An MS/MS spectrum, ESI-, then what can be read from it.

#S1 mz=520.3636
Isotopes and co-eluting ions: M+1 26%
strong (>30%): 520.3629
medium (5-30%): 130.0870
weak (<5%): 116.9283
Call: Ion formula probably C30H50NO6-. Estimated probability 0.54. RT 4.7 min. CE 30.
Peaks: 520.3629 precursor; 130.0870 C6H12NO2-
Ranked candidates for C30H51NO6 [M-H]-: 13% Leucocholic acid, CC(C)CC(NC(=O)CCC(C)C1CCC2C3C(O)CC4CC(O)CCC4(C)C3CC(O)C12C)C(=O)O; 9% CC(CCC(=O)NCCCCCC(=O)O)C1CCC2C3C(O)CC4CC(O)CCC4(C)C3CC(O)C12C; 5% CCC(C)C(NC(=O)CCC(C)C1CCC2C3CC(O)C4CC(O)CCC4(C)C3CC(O)C12C)C(=O)O; 5% Ile-CA, CCC(C)C(NC(=O)CCC(C)C1CCC2C3C(O)CC4CC(O)CCC4(C)C3CC(O)C12C)C(=O)O; 68% something else

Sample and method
Species: Mus musculus
MS platform: Thermo Orbitrap Exploris 120
Treatment: sodium fluoride (gavage)
Time: 8 weeks
Strain: C57BL/6J
Extract: 80% methanol-water
Material: ileal contents
Dose: 12 mg/kg
Dataset: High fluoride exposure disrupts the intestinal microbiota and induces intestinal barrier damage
